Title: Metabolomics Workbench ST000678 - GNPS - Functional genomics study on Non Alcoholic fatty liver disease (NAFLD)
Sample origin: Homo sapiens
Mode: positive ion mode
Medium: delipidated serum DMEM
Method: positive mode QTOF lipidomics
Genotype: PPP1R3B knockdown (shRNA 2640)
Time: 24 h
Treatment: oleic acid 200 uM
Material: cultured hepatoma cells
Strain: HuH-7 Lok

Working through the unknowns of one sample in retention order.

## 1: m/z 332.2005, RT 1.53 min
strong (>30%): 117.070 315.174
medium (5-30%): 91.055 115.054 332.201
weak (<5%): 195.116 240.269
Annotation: Tentative composition C23H26NO+. Estimated probability 0.88.
Fragment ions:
- 91.055 = C7H7+
- 115.054 = C9H7+
- 117.070 = C9H9+
- 195.116 = C15H15+
- 315.174 = C23H23O+ (NH3 lost)
- 332.201 = precursor

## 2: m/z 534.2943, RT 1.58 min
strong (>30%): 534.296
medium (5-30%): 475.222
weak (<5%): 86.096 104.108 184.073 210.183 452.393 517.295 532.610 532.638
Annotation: C24H50KNO7P+; most likely C24H50NO7P as [M+K]+. No structure assigned. Estimated probability 0.82.
Fragment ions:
- 104.108 = C5H14NO+
- 475.222 = C21H41KO7P+ (C3H9N lost)
- 534.296 = precursor

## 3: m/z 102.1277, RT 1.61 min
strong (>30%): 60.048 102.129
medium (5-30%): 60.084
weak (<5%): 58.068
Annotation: Tentative composition C6H16N+.

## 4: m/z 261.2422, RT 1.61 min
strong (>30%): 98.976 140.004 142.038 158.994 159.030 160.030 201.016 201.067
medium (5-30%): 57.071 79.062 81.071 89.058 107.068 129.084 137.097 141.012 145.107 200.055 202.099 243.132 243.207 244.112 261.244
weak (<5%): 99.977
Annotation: Tentative composition C15H33O3+. This spectrum alone may not be enough to confirm it. Much of the strong signal is not assigned to this ion.

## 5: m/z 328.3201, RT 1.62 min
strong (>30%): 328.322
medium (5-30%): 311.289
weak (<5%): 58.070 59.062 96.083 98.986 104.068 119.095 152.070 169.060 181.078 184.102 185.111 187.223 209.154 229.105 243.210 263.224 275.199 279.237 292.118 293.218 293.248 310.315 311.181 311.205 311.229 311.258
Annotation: Tentative composition C20H42NO2+.

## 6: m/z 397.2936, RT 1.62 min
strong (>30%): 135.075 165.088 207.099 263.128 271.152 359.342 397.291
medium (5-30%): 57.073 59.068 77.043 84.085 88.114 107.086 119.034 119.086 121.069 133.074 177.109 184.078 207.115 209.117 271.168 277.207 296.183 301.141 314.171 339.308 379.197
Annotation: Low-mass fragments fit 119.086 C9H11+, 107.086 C8H11+. No confident formula. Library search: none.

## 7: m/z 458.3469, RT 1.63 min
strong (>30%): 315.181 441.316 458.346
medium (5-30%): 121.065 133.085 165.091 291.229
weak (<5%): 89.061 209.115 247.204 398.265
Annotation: Tentative composition C25H48NO6+. This spectrum alone may not be enough to confirm it.

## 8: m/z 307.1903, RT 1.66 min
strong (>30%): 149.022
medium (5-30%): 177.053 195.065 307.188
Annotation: Tentative composition C18H27O4+. This ion alone may not settle the call.

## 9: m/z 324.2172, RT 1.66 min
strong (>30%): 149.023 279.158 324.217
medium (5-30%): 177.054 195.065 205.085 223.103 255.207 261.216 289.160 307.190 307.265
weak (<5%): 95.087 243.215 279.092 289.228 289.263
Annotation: Tentative composition C18H30NO4+. A better scan would help confirm this. Estimated probability 0.89.
Fragment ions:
- 149.023 = C8H5O3+
- 177.054 = C10H9O3+
- 195.065 = C10H11O4+
- 279.158 = C16H23O4+ (C2H7N lost)
- 307.190 = C18H27O4+ (NH3 lost)
- 324.217 = precursor

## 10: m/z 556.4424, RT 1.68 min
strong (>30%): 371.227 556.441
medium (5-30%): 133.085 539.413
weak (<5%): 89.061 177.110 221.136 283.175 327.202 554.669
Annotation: [M+NH4]+ of C28H58O9; probably Octaethylene glycol monododecyl ether, CCCCCCCCCCCCOCCOCCOCCOCCOCCOCCOCCOCCO or a near isomer. Class: Organooxygen compounds. Estimated probability 0.71.
Ranked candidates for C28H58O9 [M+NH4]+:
- Octaethylene glycol monododecyl ether, CCCCCCCCCCCCOCCOCCOCCOCCOCCOCCOCCOCCO, p=0.71
- something else, p=0.29
Fragment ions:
- 133.085 = C6H13O3+
- 327.202 = C14H31O8+
- 371.227 = C16H35O9+
- 539.413 = C28H59O9+ (NH3 lost)
- 556.441 = precursor

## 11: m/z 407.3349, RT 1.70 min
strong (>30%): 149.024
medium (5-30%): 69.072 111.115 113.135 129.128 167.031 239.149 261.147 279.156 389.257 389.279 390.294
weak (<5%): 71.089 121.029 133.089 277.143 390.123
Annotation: Tentative composition C22H47O6+. This ion alone may not settle the call.

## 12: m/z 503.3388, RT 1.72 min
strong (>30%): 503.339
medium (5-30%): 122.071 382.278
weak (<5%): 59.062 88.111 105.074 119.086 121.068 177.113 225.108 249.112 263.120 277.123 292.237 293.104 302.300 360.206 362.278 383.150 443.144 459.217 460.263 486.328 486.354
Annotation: Tentative composition C28H47N4O2S+. A better scan would help confirm this. Estimated probability 0.68.
Ranked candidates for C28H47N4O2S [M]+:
- CCCCCCCCCCCCCCCC(=O)OCCc1sc[n+](Cc2cnc(C)nc2N)c1C (in silico), p=0.10
- CCCCCCCCCCCCCCCC(=O)Nc1nc(C)ncc1C[n+]1csc(CCO)c1C (in silico), p=0.03
- something else, p=0.87
Fragment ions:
- 88.111 = C5H14N+
- 105.074 = C5H13S+
- 119.086 = C9H11+
- 122.071 = C6H8N3+
- 249.112 = C15H13N4+
- 263.120 = C14H19N2OS+
- 292.237 = C17H30N3O+
- 362.278 = C21H36N3O2+
- 382.278 = C22H40NO2S+
- 503.339 = precursor

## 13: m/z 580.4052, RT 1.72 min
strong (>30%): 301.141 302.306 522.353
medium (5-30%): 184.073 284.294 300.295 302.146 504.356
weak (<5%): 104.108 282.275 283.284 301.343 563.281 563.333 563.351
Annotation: No confident formula. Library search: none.

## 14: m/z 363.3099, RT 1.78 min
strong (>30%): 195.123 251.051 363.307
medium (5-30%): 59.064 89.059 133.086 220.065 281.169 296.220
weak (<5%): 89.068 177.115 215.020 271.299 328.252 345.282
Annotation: Low-mass fragments fit 133.086 C6H13O3+, 89.059 C4H9O2+. Possible markers: 133.086 (polyethylene glycol unit). No confident formula. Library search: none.

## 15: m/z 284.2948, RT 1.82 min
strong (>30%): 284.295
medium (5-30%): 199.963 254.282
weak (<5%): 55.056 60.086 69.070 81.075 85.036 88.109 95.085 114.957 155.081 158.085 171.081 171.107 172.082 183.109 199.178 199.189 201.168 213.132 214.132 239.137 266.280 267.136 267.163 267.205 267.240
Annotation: Tentative composition C18H38NO+.
